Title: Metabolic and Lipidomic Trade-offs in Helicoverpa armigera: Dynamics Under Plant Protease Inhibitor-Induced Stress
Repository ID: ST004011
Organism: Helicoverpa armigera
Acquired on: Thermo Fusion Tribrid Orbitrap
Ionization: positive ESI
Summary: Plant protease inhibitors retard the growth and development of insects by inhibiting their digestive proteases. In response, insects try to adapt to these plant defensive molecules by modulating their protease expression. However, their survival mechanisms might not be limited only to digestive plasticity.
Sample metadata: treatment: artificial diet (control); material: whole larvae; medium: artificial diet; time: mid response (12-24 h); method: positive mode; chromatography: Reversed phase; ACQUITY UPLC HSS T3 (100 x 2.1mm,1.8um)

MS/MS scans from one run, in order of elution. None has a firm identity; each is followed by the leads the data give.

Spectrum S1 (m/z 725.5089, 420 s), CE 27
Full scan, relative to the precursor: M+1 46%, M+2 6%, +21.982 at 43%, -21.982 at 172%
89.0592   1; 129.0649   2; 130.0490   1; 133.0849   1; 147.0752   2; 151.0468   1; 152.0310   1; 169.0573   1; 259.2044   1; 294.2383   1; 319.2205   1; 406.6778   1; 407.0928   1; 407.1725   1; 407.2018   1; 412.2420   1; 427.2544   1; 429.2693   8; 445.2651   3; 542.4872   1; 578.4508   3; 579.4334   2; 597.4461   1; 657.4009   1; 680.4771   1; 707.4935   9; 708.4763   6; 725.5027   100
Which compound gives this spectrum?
Likely formula C41H70N2O7 ([M+Na]+, ion C41H70N2NaO7+). This scan alone may not settle the call.
Assigned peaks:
725.5027 C41H70N2NaO7+ precursor
708.4763 C41H67NNaO7+ loss of NH3
707.4935 C41H68N2NaO6+ loss of H2O
578.4508 C36H61NNaO3+
542.4872 C34H65NNaO2+
445.2651 C23H38N2NaO5+
429.2693 C23H38N2NaO4+
427.2544 C23H36N2NaO4+
412.2420 C23H35NNaO4+
407.2018 C20H32NaO7+
319.2205 C15H31N2O5+
294.2383 C16H33NNaO2+
259.2044 C18H27O+
169.0573 C5H10N2NaO3+
152.0310 C5H7NNaO3+
151.0468 C5H8N2NaO2+
147.0752 C5H11N2O3+
130.0490 C5H8NO3+
129.0649 C5H9N2O2+

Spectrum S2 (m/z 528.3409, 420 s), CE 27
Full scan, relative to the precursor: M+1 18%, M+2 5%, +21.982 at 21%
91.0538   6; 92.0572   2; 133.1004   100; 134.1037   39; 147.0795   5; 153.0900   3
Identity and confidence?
Best ion formula, uncertain: C32H47O6+. What was isolated is the M+1 isotope of that ion.

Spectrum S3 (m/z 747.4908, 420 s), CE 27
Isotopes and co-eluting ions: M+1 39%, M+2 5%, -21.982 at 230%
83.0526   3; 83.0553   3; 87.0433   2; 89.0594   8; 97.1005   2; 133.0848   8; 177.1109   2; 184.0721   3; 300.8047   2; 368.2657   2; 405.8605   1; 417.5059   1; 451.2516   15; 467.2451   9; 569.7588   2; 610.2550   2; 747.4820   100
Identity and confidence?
Fragments with one fitting formula: 97.1005 C7H13+, 89.0594 C4H9O2+, 87.0433 C4H7O2+. No formula scored well. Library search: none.
